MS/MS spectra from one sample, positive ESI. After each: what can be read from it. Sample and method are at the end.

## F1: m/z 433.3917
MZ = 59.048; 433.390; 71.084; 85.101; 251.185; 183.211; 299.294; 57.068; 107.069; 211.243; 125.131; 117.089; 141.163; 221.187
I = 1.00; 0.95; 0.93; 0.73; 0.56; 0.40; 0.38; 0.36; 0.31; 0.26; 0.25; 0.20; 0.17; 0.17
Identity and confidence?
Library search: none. Tentative formulas, best first: C25H53O5+ (53% of fragment height). Top candidate: [M+H]+ of C25H52O5. If C25H53O5+: assigned ions: 251.185 C12H27O5+, 141.163 C10H21+, 125.131 C9H17+, 107.069 C4H11O3+, 85.101 C6H13+, 71.084 C5H11+, 59.048 C3H7O+. Retention time: 9.4 min.

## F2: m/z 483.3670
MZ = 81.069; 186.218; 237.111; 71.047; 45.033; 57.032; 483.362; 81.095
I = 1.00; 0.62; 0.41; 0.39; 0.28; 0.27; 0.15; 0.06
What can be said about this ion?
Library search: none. No confident formula. By mass alone: 81.069 C6H9+, 57.032 C3H5O+, 45.033 C2H5O+. Retention time: 9.5 min.

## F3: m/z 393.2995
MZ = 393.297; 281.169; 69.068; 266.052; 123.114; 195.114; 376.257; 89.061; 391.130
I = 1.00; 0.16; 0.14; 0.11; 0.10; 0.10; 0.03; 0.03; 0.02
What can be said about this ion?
[M+Na]+ of C22H42O4; best candidate, uncertain: Di(2-ethylhexyl) adipate, CCCCC(CC)COC(=O)CCCCC(=O)OCC(CC)CCCC. Retention time: 9.8 min.

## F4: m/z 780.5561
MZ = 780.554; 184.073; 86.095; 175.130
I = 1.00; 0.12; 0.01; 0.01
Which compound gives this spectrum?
C44H79NO8P+; most likely C44H78NO8P as [M+H]+. No structure assigned. Likely class: Glycerophospholipids. Retention time: 9.9 min.
Annotated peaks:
  m/z 86.095 C5H12N+
  m/z 184.073 C5H15NO4P+
  m/z 780.554 precursor

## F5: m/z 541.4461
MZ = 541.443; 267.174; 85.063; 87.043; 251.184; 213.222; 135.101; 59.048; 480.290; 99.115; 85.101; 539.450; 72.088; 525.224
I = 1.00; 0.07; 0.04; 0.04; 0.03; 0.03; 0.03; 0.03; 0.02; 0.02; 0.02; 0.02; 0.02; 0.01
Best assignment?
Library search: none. No confident formula. By mass alone: 135.101 C6H15O3+, 87.043 C4H7O2+, 85.101 C6H13+, 59.048 C3H7O+. Retention time: 10.0 min.

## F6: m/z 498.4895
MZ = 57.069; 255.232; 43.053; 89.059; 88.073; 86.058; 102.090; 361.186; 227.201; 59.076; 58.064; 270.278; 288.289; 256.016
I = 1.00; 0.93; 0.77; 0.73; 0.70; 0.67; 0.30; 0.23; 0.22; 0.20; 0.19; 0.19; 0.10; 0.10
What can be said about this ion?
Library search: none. No confident formula. By mass alone: 89.059 C4H9O2+, 58.064 C3H8N+, 57.069 C4H9+. Commonly read as 89.059 (polyethylene glycol unit), though other structures fit. Retention time: 10.1 min.

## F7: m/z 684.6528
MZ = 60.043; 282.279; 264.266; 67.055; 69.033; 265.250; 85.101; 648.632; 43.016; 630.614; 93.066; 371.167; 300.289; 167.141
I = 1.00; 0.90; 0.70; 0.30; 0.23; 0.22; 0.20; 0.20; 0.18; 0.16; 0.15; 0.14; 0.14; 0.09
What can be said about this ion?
Likely the lipid Cer 42:0;O4 (C42H85NO5, [M+H]+). Retention time: 11.2 min.
Annotated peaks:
  m/z 60.043 C2H6NO+
  m/z 67.055 C5H7+
  m/z 69.033 C4H5O+
  m/z 85.101 C6H13+
  m/z 264.266 C18H34N+
  m/z 265.250 C18H33O+
  m/z 282.279 C18H36NO+
  m/z 300.289 C18H38NO2+
  m/z 630.614 C42H80NO2+ (3 H2O lost)

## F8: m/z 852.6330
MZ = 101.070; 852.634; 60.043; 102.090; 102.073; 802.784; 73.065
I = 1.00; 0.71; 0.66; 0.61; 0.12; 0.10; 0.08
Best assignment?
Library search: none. No confident formula. By mass alone: 101.070 C4H9N2O+, 73.065 C4H9O+, 60.043 C2H6NO+. Retention time: 11.2 min.

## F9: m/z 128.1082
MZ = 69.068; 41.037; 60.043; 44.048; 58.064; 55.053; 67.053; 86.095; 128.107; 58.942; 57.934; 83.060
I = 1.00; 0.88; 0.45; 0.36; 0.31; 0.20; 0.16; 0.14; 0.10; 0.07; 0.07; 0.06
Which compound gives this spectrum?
Ion formula probably C7H14NO+. This spectrum alone may not be enough to confirm it. Retention time: 13.4 min.

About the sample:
Organism: Aspergillus parvulus
MS platform: 6545 Q-TOF LC/MS
Setting: agar plate screening
Strain: IBT 22039
Medium: malt extract autolysate agar
Dataset: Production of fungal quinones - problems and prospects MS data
